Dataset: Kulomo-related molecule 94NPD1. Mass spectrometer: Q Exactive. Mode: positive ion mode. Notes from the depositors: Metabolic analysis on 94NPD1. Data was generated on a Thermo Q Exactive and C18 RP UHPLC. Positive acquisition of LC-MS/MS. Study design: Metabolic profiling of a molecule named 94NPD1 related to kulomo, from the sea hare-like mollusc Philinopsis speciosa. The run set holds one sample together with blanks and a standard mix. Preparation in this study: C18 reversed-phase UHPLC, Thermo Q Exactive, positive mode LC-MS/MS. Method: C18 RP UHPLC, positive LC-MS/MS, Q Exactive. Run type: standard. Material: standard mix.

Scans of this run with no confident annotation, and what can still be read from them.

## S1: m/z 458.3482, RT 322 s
major [above 50% of base peak]: 89.0598, 315.1800 [C16H27O6+], 121.0649 [C8H9O+], 133.0861, 71.0859 [C5H11+], 165.0912 [C10H13O2+]. moderate [15-50%]: 119.0857 [C9H11+], 85.1014 [C6H13+], 57.0704 [C4H9+], 441.3216 [C25H45O6+], 209.1175 [C12H17O3+], 316.1840, 291.2305. minor [below 15%]: 247.2064 [C17H27O+].
Result: [M+NH4]+ of C25H44O6; a weak lead is CCCCCCCCCc1ccc(OCCOCCOCCOCCOCCO)cc1 or something close to it. Class: Benzene and substituted derivatives.
Chance of each structure for C25H44O6 [M+NH4]+: CCCCCCC(C)(C)c1ccc(OCCOCCOCCOCCOCCO)cc1: 28% | CCCCCCCCCc1ccc(OCCOCCOCCOCCOCCO)cc1: 14% | not listed: 58%

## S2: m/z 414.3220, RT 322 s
major [above 50% of base peak]: 119.0857 [C9H11+], 271.1540 [C14H23O5+]. moderate [15-50%]: 89.0598, 121.0649 [C8H9O+], 71.0859 [C5H11+], 165.0912 [C10H13O2+], 133.0861, 101.0712, 85.1014 [C6H13+], 268.0964, 57.0704 [C4H9+]. minor [below 15%]: 272.1570, 286.1075, 120.0890.
Result: [M+NH4]+ of C23H40O5; a weak lead is nonoxynol 4, CCCCCCCCCc1ccc(OCCOCCOCCOCCO)cc1 or something close to it.
Chance of each structure for C23H40O5 [M+NH4]+: CCCCCCC(C)(C)c1ccc(OCCOCCOCCOCCO)cc1: 30% | nonoxynol 4, CCCCCCCCCc1ccc(OCCOCCOCCOCCO)cc1: 19% | not listed: 51%

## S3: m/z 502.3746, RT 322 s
major [above 50% of base peak]: 89.0599, 133.0860, 121.0650 [C8H9O+]. moderate [15-50%]: 359.2063 [C18H31O7+], 71.0858 [C5H11+], 165.0914 [C10H13O2+], 247.2060 [C17H27O+], 57.0704 [C4H9+], 85.1015 [C6H13+], 485.3462 [C27H49O7+]. minor [below 15%]: 177.1119, 291.2307, 147.0806 [C10H11O+], 209.1176 [C12H17O3+].
Result: [M+NH4]+ of C27H48O7; a weak lead is CCCCCCCCCc1ccc(OCCOCCOCCOCCOCCOCCO)cc1 or something close to it. Class: Benzene and substituted derivatives.
Chance of each structure for C27H48O7 [M+NH4]+: CCCCCCC(C)(C)c1ccc(OCCOCCOCCOCCOCCOCCO)cc1: 21% | CCCCCCCCCc1ccc(OCCOCCOCCOCCOCCOCCO)cc1: 14% | not listed: 65%

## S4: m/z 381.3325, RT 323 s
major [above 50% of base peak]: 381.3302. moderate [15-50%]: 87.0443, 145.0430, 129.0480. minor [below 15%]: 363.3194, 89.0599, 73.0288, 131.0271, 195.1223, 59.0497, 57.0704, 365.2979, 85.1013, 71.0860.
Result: Fragments with one fitting formula: 89.0599 C4H9O2+, 87.0443 C4H7O2+, 85.1013 C6H13+, 73.0288 C3H5O2+, 71.0860 C5H11+, 59.0497 C3H7O+, 57.0704 C4H9+. Possible markers: 89.0599 (polyethylene glycol unit). No formula scored well. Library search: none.

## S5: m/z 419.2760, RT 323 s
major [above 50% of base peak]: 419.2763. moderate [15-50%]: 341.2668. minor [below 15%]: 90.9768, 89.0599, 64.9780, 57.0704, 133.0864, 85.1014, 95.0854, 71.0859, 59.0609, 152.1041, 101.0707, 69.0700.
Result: The ion is C23H40NaO5+. This ion alone may not settle the call.

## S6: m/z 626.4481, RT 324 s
major [above 50% of base peak]: 57.0341 [C3H5O+]. moderate [15-50%]: 157.1227 [C9H17O2+], 59.0497 [C3H7O+], 99.0806 [C6H11O+]. minor [below 15%]: 87.0443 [C4H7O2+], 115.0756 [C6H11O2+], 81.0701, 101.0961, 447.3449, 89.0599, 215.1643, 158.1263, 133.0862.
Result: C31H64NO11+; most likely C31H60O11 as [M+NH4]+. No structure assigned.

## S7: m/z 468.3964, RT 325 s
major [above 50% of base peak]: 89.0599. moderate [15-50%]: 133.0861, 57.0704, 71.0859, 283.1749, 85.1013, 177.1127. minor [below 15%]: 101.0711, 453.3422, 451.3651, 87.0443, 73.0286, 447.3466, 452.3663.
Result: Fragments with one fitting formula: 101.0711 C4H9N2O+, 89.0599 C4H9O2+, 87.0443 C4H7O2+, 85.1013 C6H13+, 73.0286 C3H5O2+, 71.0859 C5H11+, 57.0704 C4H9+. Possible markers: 89.0599 (polyethylene glycol unit). No formula scored well. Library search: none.

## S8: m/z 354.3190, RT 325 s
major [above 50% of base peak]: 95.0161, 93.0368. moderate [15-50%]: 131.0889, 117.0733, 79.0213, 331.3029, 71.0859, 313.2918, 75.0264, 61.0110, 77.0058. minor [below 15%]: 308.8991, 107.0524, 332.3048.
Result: Fragments with one fitting formula: 71.0859 C5H11+. No formula scored well. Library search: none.

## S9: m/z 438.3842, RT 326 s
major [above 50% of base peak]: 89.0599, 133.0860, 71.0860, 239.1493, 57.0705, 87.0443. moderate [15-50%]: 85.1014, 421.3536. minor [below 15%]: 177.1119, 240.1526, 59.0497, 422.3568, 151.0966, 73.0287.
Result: Fragments with one fitting formula: 89.0599 C4H9O2+, 87.0443 C4H7O2+, 85.1014 C6H13+, 73.0287 C3H5O2+, 71.0860 C5H11+, 59.0497 C3H7O+, 57.0705 C4H9+. Possible markers: 89.0599 (polyethylene glycol unit). No formula scored well. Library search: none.

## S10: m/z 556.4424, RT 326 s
major [above 50% of base peak]: 87.0443 [C4H7O2+], 89.0599 [C4H9O2+]. moderate [15-50%]: 133.0860 [C6H13O3+], 59.0497 [C3H7O+]. minor [below 15%]: 71.0860 [C5H11+], 57.0704 [C4H9+], 85.1013 [C6H13+], 177.1120 [C8H17O4+], 268.0963, 73.0287 [C3H5O2+], 117.0910 [C6H13O2+], 286.1076, 447.3479, 223.0636.
Result: [M+NH4]+ of C28H58O9; a weak lead is Octaethylene glycol monododecyl ether, CCCCCCCCCCCCOCCOCCOCCOCCOCCOCCOCCOCCO or something close to it. Class: Organooxygen compounds.
Chance of each structure for C28H58O9 [M+NH4]+: Octaethylene glycol monododecyl ether, CCCCCCCCCCCCOCCOCCOCCOCCOCCOCCOCCOCCO: 68% | not listed: 32%

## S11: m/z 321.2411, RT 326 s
major [above 50% of base peak]: 321.2420 [C18H34NaO3+ precursor], 89.0599, 151.0966. moderate [15-50%]: 57.0705 [C4H9+], 71.0860 [C5H11+], 85.1015 [C6H13+]. minor [below 15%]: 95.0856 [C7H11+], 64.9779, 133.0861, 109.1014 [C8H13+], 304.8991, 93.0701 [C7H9+], 83.0859 [C6H11+], 161.0963.
Result: C18H34NaO3+; most likely C18H34O3 as [M+Na]+. No structure assigned. Class: Fatty Acyls. This ion alone may not settle the call.

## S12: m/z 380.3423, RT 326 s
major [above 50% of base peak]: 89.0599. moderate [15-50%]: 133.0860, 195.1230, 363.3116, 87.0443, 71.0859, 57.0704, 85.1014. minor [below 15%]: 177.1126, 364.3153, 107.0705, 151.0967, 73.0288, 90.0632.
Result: Fragments with one fitting formula: 107.0705 C4H11O3+, 89.0599 C4H9O2+, 87.0443 C4H7O2+, 85.1014 C6H13+, 73.0288 C3H5O2+, 71.0859 C5H11+, 57.0704 C4H9+. Possible markers: 89.0599 (polyethylene glycol unit). No formula scored well. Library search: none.

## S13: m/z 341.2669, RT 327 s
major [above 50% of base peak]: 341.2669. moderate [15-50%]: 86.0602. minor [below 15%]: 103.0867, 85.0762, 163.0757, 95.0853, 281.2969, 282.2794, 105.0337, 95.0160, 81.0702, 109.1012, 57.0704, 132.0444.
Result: Tentative composition C18H38NaO4+. This ion alone may not settle the call.

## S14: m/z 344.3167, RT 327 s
major [above 50% of base peak]: 95.0161, 106.0864 [C4H12NO2+]. moderate [15-50%]: 88.0758 [C4H10NO+]. minor [below 15%]: 95.0856 [C7H11+], 327.2723, 89.0599, 81.0701 [C6H9+], 77.0058, 69.0704 [C5H9+], 97.1012 [C7H13+], 109.1014 [C8H13+], 90.9768, 83.0859 [C6H11+], 67.0547 [C5H7+].
Result: Tentative composition C20H42NO3+.
Chance of each structure for C20H41NO3 [M+H]+: 2-(2-aminoethoxy)ethyl hexadecanoate, CCCCCCCCCCCCCCCC(=O)OCCOCCN: 4% | N-(2,2-diethoxyethyl)tetradecanamide, CCCCCCCCCCCCCC(=O)NCC(OCC)OCC: 4% | N,N-bis(2-hydroxyethyl)hexadecanamide, CCCCCCCCCCCCCCCC(=O)N(CCO)CCO: 4% | not listed: 88%

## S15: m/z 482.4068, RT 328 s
major [above 50% of base peak]: 89.0598, 133.0861. moderate [15-50%]: 71.0859 [C5H11+], 283.1749 [C12H27O7+], 57.0705 [C4H9+], 85.1014 [C6H13+], 177.1124. minor [below 15%]: 465.3801 [C25H53O7+], 73.0289 [C3H5O2+], 447.3468, 134.0895, 284.1780, 59.0497 [C3H7O+], 90.0632.
Result: C25H56NO7+; most likely C25H52O7 as [M+NH4]+. No structure assigned. Class: Organooxygen compounds.
Chance of each structure for C25H52O7 [M+NH4]+: CCCCCCCCCCCCCOCCOCCOCCOCCOCCOCCO: 28% | CCCCCCCCCCCC(C)OCCOCCOCCOCCOCCOCCO (in silico): 6% | not listed: 66%

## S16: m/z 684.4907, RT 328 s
major [above 50% of base peak]: 57.0340 [C3H5O+]. moderate [15-50%]: 157.1226 [C9H17O2+], 59.0497 [C3H7O+], 99.0806 [C6H11O+], 87.0442 [C4H7O2+], 115.0755 [C6H11O2+]. minor [below 15%]: 91.0575, 359.0286, 73.0288 [C3H5O2+], 447.3490, 225.0427, 239.0959, 101.0961 [C6H13O+], 81.0700 [C6H9+].
Result: Tentative composition C34H70NO12+.

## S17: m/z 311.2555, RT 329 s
major [above 50% of base peak]: 311.2555 [C17H36NaO3+ precursor]. minor [below 15%]: 156.0770, 156.0117, 73.0287 [C3H5O2+], 97.1012 [C7H13+], 57.0704 [C4H9+], 69.0702 [C5H9+], 95.0857 [C7H11+], 89.0599, 83.0857 [C6H11+], 189.1137, 239.1500, 148.0870, 71.0860 [C5H11+].
Result: C17H36NaO3+; most likely C17H36O3 as [M+Na]+. No structure assigned. Class: Organooxygen compounds. This ion alone may not settle the call.

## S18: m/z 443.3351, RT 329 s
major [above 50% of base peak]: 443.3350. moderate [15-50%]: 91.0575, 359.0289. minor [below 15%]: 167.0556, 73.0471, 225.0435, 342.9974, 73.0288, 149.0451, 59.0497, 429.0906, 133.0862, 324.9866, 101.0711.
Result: Likely siloxane background ion.

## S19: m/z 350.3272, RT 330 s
major [above 50% of base peak]: 151.0967 [C6H15O4+], 89.0599. moderate [15-50%]: 71.0859 [C5H11+], 57.0705 [C4H9+], 85.1014 [C6H13+], 133.0861. minor [below 15%]: 152.1001, 107.0704 [C4H11O3+], 333.3004 [C19H41O4+], 90.0632, 99.1169, 73.0288.
Result: [M+NH4]+ of C19H40O4; a weak lead is 2-[2-(2-tridecoxyethoxy)ethoxy]ethanol, CCCCCCCCCCCCCOCCOCCOCCO or something close to it. Class: Organooxygen compounds.
Chance of each structure for C19H40O4 [M+NH4]+: 2-[2-(2-tridecoxyethoxy)ethoxy]ethanol, CCCCCCCCCCCCCOCCOCCOCCO: 59% | 2-[2-[2-(11-methyldodecoxy)ethoxy]ethoxy]ethanol, CC(C)CCCCCCCCCCOCCOCCOCCO: 7% | not listed: 34%

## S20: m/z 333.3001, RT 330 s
major [above 50% of base peak]: 89.0599, 151.0967 [C6H15O4+]. moderate [15-50%]: 57.0704 [C4H9+], 71.0859 [C5H11+], 85.1014 [C6H13+], 133.0860. minor [below 15%]: 107.0705 [C4H11O3+], 90.0631, 152.1001, 99.1170, 72.0893, 86.1047.
Result: [M+H]+ of C19H40O4; a weak lead is 2-[2-(2-tridecoxyethoxy)ethoxy]ethanol, CCCCCCCCCCCCCOCCOCCOCCO or something close to it. Class: Organooxygen compounds.
Chance of each structure for C19H40O4 [M+H]+: 2-[2-(2-tridecoxyethoxy)ethoxy]ethanol, CCCCCCCCCCCCCOCCOCCOCCO: 65% | 2-[2-[2-(11-methyldodecoxy)ethoxy]ethoxy]ethanol, CC(C)CCCCCCCCCCOCCOCCOCCO: 4% | not listed: 31%

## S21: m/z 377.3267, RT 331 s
major [above 50% of base peak]: 336.1206, 89.0598. moderate [15-50%]: 195.1229 [C8H19O5+], 133.0860, 337.1242, 57.0704 [C4H9+], 71.0859 [C5H11+]. minor [below 15%]: 85.1014 [C6H13+], 151.0968 [C6H15O4+], 107.0705 [C4H11O3+], 177.1123, 73.0288 [C3H5O2+], 90.0633, 196.1258.
Result: C21H45O5+; most likely C21H44O5 as [M+H]+. No structure assigned. Class: Organooxygen compounds.
Chance of each structure for C21H44O5 [M+H]+: 2-[2-[2-(2-tridecoxyethoxy)ethoxy]ethoxy]ethanol, CCCCCCCCCCCCCOCCOCCOCCOCCO: 46% | 2-[2-[2-[2-(11-methyldodecoxy)ethoxy]ethoxy]ethoxy]ethanol, CC(C)CCCCCCCCCCOCCOCCOCCOCCO: 4% | not listed: 50%

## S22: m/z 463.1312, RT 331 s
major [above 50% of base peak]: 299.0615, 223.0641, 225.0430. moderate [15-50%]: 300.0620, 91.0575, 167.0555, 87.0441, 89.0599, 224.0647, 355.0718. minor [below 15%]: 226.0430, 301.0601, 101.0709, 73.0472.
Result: Fragments with one fitting formula: 101.0709 C4H9N2O+, 89.0599 C4H9O2+, 87.0441 C4H7O2+. Possible markers: 89.0599 (polyethylene glycol unit). No formula scored well. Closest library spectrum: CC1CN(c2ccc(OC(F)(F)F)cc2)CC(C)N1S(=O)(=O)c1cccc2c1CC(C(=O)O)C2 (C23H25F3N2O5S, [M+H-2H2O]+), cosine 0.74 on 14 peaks; too weak to name it.

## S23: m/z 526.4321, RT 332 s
major [above 50% of base peak]: 89.0598, 133.0860. moderate [15-50%]: 71.0859 [C5H11+], 57.0704 [C4H9+], 327.2010 [C14H31O8+], 177.1125. minor [below 15%]: 85.1014 [C6H13+], 87.0443 [C4H7O2+], 101.0709, 73.0288 [C3H5O2+], 509.4044 [C27H57O8+], 59.0497 [C3H7O+], 447.3465, 134.0891.
Result: [M+NH4]+ of C27H56O8; a weak lead is CCCCCCCCCCCCCOCCOCCOCCOCCOCCOCCOCCO or something close to it. Class: Organooxygen compounds.
Chance of each structure for C27H56O8 [M+NH4]+: CCCCCCCCCCCCCOCCOCCOCCOCCOCCOCCOCCO: 69% | CC(C)CCCCCCCCCCOCCOCCOCCOCCOCCOCCOCCO: 4% | not listed: 27%

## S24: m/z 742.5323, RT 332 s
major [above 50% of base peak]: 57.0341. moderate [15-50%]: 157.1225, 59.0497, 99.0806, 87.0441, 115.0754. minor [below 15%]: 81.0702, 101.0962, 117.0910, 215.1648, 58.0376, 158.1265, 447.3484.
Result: Fragments with one fitting formula: 87.0441 C4H7O2+, 81.0702 C6H9+, 59.0497 C3H7O+, 57.0341 C3H5O+. No formula scored well. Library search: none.

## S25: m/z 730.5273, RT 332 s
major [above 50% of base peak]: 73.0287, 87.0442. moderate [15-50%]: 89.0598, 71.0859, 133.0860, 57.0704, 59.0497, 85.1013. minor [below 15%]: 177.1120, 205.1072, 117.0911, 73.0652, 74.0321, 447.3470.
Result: Fragments with one fitting formula: 89.0598 C4H9O2+, 87.0442 C4H7O2+, 85.1013 C6H13+, 73.0287 C3H5O2+, 71.0859 C5H11+, 59.0497 C3H7O+, 57.0704 C4H9+. Possible markers: 89.0598 (polyethylene glycol unit). No formula scored well. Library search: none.

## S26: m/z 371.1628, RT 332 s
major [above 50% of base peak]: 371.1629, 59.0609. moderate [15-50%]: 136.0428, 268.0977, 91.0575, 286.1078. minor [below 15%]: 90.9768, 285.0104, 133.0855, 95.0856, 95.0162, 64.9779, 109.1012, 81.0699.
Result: Fragments with one fitting formula: 109.1012 C8H13+, 95.0856 C7H11+, 81.0699 C6H9+, 59.0609 C2H7N2+. No formula scored well. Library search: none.

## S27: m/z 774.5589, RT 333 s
major [above 50% of base peak]: 73.0288 [C3H5O2+]. moderate [15-50%]: 89.0599 [C4H9O2+], 71.0859 [C5H11+], 57.0704 [C4H9+], 133.0859 [C6H13O3+]. minor [below 15%]: 85.1014 [C6H13+], 205.1073 [C9H17O5+], 177.1127 [C8H17O4+], 87.0440 [C4H7O2+], 73.0651 [C4H9O+], 117.0910 [C6H13O2+], 184.0735, 447.3484, 74.0321.
Result: Tentative composition C38H80NO14+.
Chance of each structure for C38H76O14 [M+NH4]+: CCCCCCCCCCCCCOCCOCCOCCOCCOCCOCCOCCOCCOCCOCCOCCOCCOC=O (in silico): 8% | CCCCCCCCCCCCCOCCOCCOCCOCCOCCOCCOCCOCCOCCOCCOCCOCCC(=O)O: 4% | not listed: 88%

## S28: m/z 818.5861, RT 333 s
major [above 50% of base peak]: 73.0288 [C3H5O2+]. moderate [15-50%]: 89.0599 [C4H9O2+], 57.0704 [C4H9+], 71.0859 [C5H11+], 133.0864 [C6H13O3+]. minor [below 15%]: 85.1014 [C6H13+], 87.0442 [C4H7O2+], 205.1072 [C9H17O5+], 117.0913 [C6H13O2+], 59.0498, 177.1117, 73.0652, 74.0321, 64.9781.
Result: Tentative composition C40H84NO15+.
Chance of each structure for C40H80O15 [M+NH4]+: CCCCCCCCCCCCOCCOCCOCCOCCOCCOCCOCCOCCOCCOCCOCCOCCOCCC(=O)OC: 6% | CCCCCCCCCCCCCOCCOCCOCCOCCOCCOCCOCCOCCOCCOCCOCCOCCOCCC(=O)O: 4% | not listed: 90%

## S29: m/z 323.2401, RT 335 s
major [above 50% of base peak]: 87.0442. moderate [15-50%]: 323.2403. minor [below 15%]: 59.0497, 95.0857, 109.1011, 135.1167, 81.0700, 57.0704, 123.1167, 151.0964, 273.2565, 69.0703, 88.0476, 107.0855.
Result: Fragments with one fitting formula: 135.1167 C10H15+, 123.1167 C9H15+, 109.1011 C8H13+, 95.0857 C7H11+, 87.0442 C4H7O2+, 81.0700 C6H9+, 59.0497 C3H7O+, 57.0704 C4H9+. No formula scored well. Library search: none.
